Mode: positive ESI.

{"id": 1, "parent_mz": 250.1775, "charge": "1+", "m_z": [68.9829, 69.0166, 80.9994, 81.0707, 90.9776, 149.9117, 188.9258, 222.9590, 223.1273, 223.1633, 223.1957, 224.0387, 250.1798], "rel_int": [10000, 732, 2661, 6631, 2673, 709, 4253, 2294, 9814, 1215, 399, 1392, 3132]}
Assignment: Ion formula C13H25NNaO2+; adduct and structure open. This ion alone may not settle the call. Eluted at 15.9 min.

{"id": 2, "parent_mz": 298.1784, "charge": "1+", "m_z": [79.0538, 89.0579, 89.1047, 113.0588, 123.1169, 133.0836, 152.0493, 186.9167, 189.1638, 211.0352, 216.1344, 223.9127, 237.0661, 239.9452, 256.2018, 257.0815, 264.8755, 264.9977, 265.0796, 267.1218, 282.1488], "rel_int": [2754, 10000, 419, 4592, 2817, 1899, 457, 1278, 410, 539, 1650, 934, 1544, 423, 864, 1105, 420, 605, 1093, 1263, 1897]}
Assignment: By mass alone: 123.1169 C9H15+, 79.0538 C6H7+. Eluted at 15.9 min.

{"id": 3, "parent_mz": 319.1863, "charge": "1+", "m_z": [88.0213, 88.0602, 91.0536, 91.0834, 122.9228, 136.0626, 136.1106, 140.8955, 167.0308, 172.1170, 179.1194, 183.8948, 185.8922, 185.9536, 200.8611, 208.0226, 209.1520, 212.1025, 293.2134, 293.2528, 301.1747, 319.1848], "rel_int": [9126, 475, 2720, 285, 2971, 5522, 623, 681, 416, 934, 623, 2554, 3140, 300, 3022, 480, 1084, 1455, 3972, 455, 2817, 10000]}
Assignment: Mass differences fit H2O to 301.1747. By mass alone: 91.0536 C7H7+. Possible markers: 91.0536 (benzyl or tropylium). Eluted at 16.0 min.

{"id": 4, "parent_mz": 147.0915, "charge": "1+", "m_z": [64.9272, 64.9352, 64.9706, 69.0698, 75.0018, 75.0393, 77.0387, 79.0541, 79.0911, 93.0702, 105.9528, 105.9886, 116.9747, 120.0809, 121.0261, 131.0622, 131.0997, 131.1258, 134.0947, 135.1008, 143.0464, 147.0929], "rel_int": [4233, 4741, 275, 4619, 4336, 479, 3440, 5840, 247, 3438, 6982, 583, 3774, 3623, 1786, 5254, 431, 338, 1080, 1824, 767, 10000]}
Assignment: Best ion formula, uncertain: C9H11N2+. Some main peaks are unassigned, so the spectrum may be mixed. Eluted at 15.9 min.

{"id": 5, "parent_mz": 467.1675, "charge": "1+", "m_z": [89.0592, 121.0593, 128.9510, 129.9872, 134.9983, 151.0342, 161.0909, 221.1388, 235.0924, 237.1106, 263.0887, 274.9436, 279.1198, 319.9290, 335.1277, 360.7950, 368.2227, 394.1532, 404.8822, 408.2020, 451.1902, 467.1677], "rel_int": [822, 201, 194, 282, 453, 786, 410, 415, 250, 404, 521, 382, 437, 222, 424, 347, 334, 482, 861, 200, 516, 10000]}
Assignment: Best ion formula, uncertain: C24H28NaO8+. Eluted at 15.9 min.

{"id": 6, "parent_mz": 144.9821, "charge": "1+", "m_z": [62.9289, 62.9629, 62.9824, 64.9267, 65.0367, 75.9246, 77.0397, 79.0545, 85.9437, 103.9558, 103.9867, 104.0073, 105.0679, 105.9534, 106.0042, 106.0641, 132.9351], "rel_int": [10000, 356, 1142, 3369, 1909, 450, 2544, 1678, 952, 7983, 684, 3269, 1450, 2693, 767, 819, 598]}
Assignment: Reads as inorganic or metal-containing ion. Eluted at 15.8 min.

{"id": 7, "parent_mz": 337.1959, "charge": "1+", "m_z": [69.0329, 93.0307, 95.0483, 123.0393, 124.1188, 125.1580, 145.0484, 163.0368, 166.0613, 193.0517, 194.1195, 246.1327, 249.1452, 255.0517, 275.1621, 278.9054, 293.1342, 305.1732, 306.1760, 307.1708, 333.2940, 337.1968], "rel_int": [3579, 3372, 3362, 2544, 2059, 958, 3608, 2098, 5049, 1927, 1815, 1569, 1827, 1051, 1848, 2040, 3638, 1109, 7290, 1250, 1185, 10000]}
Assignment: Mass differences fit C3H9NO2 to 246.1327. Eluted at 15.9 min.

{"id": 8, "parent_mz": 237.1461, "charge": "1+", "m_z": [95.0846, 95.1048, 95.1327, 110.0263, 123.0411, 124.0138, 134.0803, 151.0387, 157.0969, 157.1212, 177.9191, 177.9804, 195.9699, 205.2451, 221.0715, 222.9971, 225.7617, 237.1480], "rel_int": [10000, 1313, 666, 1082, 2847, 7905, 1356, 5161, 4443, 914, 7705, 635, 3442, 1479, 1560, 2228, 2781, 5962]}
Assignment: By mass alone: 95.0846 C7H11+. Eluted at 15.7 min.

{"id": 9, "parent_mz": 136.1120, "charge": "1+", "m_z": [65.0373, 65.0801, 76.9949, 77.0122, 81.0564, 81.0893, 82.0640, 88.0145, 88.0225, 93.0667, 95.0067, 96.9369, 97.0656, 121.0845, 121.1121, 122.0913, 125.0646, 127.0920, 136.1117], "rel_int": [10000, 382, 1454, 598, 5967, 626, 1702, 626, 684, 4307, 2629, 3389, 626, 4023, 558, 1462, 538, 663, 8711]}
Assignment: Ion formula C9H14N+; adduct and structure open. Eluted at 15.6 min.

{"id": 10, "parent_mz": 192.1386, "charge": "1+", "m_z": [72.0439, 82.0717, 91.0540, 92.0549, 100.0739, 102.0897, 105.9565, 107.0469, 115.0538, 119.0481, 119.0823, 120.0518, 135.0435, 162.0896, 192.1371], "rel_int": [1605, 1025, 5620, 489, 408, 2216, 645, 438, 546, 10000, 497, 642, 1595, 904, 718], "ann": ["C3H6NO+", "", "C7H7+", "", "", "", "", "", "C9H7+ (loss of C3H11NO)", "C8H7O+ (loss of C4H11N)", "", "", "", "", "precursor"]}
Assignment: C12H18NO+; most likely C12H17NO as [M+H]+. No structure assigned. This scan alone may not settle the call. Eluted at 15.7 min.
Chance of each structure for C12H17NO [M+H]+: 39% DEET, CCN(CC)C(=O)c1cccc(C)c1 | 61% not listed

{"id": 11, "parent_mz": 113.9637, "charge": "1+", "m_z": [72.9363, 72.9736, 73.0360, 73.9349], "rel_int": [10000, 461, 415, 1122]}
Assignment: Reads as inorganic or metal-containing ion. Eluted at 15.8 min.

{"id": 12, "parent_mz": 175.1230, "charge": "1+", "m_z": [131.0564, 135.0374, 146.0834, 146.1396, 148.1643, 175.1207], "rel_int": [358, 950, 10000, 419, 771, 892], "ann": ["", "", "C9H10N2+•", "", "", ""]}
Assignment: C11H15N2+; most likely C11H14N2 as [M+H]+. No structure assigned. Eluted at 15.6 min.
Chance of each structure for C11H14N2 [M+H]+: 14% N,N-diethyl-4-isocyanoaniline, [C-]#[N+]c1ccc(N(CC)CC)cc1 | 6% 4-(Diethylamino)benzonitrile, CCN(CC)c1ccc(C#N)cc1 | 80% not listed

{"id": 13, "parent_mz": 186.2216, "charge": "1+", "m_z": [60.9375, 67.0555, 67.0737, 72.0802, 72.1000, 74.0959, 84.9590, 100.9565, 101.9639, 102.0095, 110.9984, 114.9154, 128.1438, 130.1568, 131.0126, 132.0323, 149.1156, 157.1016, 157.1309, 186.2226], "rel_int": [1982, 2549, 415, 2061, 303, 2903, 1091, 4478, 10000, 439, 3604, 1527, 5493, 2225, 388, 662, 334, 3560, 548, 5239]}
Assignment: Ion formula C12H28N+; adduct and structure open. Some main peaks are unassigned, so the spectrum may be mixed. Eluted at 16.0 min.

{"id": 14, "parent_mz": 200.2371, "charge": "1+", "m_z": [60.0809, 61.0847, 62.0585, 81.0006, 85.0646, 96.9596, 113.9622, 129.1026, 139.0253, 142.1580, 143.1614, 158.0758, 161.9781, 163.0079, 184.2041, 200.2374], "rel_int": [8218, 1592, 1157, 393, 511, 989, 591, 370, 454, 706, 1854, 309, 346, 592, 472, 10000], "ann": ["C3H10N+", "", "", "", "", "", "", "", "", "C9H20N+ (loss of C4H10)", "", "", "", "", "", "precursor"]}
Assignment: C13H30N+; most likely C13H30N as [M]+. No structure assigned. Class: Organonitrogen compounds. This scan alone may not settle the call. Eluted at 15.6 min.
Chance of each structure for C13H30N [M]+: 41% decyltrimethylammonium ion, CCCCCCCCCC[N+](C)(C)C | 59% not listed

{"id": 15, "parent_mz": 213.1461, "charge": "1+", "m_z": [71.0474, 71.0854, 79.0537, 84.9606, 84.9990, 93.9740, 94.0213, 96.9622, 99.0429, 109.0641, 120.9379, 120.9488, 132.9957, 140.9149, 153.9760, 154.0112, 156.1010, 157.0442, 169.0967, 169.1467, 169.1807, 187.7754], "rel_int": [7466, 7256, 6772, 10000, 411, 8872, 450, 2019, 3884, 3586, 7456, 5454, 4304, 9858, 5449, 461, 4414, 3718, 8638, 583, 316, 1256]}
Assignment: By mass alone: 79.0537 C6H7+, 71.0854 C5H11+. Eluted at 15.8 min.

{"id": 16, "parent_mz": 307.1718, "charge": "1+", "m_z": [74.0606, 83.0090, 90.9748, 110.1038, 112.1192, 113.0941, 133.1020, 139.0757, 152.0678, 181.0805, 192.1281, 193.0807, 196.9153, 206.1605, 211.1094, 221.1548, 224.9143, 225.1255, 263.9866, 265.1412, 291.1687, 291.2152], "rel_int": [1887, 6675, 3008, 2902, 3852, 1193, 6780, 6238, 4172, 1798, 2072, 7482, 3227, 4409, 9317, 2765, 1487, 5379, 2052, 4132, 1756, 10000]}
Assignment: By mass alone: 133.1020 C10H13+, 74.0606 C3H8NO+. Eluted at 15.8 min.

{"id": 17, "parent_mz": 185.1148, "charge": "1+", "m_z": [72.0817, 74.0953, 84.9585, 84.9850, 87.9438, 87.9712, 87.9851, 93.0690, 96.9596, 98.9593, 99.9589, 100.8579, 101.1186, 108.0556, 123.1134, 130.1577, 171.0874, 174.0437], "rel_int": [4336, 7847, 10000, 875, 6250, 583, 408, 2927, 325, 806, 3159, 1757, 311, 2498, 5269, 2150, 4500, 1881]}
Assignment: By mass alone: 93.0690 C7H9+. Eluted at 15.6 min.

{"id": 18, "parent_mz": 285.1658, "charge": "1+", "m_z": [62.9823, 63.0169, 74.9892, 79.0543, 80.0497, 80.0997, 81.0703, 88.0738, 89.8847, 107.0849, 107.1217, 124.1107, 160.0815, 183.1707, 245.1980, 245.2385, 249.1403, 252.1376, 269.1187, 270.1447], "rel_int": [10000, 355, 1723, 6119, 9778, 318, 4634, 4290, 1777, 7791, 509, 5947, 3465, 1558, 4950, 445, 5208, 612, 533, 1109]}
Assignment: By mass alone: 107.0849 C8H11+, 81.0703 C6H9+, 80.0497 C5H6N+, 79.0543 C6H7+. Eluted at 15.6 min.

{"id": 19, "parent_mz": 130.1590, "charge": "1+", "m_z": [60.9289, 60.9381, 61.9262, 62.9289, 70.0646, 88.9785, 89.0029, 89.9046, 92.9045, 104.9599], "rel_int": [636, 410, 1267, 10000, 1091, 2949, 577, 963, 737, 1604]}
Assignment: Best ion formula, uncertain: C8H20N+. Some main peaks are unassigned, so the spectrum may be mixed. Eluted at 15.8 min.

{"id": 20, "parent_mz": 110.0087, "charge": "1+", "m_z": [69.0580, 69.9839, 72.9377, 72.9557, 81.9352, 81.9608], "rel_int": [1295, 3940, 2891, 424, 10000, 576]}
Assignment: Reads as inorganic or metal-containing ion. Eluted at 15.8 min.

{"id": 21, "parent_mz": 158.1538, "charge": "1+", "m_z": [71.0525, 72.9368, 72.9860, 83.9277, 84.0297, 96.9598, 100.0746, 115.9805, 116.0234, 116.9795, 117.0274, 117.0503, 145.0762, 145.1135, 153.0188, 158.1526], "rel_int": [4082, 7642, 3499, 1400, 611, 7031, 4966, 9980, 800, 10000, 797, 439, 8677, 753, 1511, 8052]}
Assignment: Ion formula C9H20NO+; adduct and structure open. This scan alone may not settle the call. Some main peaks are unassigned, so the spectrum may be mixed. Eluted at 16.0 min.

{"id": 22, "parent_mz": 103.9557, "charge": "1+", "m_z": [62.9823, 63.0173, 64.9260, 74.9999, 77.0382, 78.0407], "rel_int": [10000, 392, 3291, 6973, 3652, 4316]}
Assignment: Reads as inorganic or metal-containing ion. Eluted at 15.6 min.

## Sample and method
Source: Homo sapiens
Mass spectrometer: 6540 Q-TOF LC/MS
Study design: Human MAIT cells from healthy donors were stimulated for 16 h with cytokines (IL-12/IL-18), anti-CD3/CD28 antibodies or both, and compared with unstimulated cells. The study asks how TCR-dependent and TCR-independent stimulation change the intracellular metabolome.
Treatment: IL-12/IL-18 plus anti-CD3/CD28
Material: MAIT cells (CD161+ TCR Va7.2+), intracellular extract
Time: 16 h
Project: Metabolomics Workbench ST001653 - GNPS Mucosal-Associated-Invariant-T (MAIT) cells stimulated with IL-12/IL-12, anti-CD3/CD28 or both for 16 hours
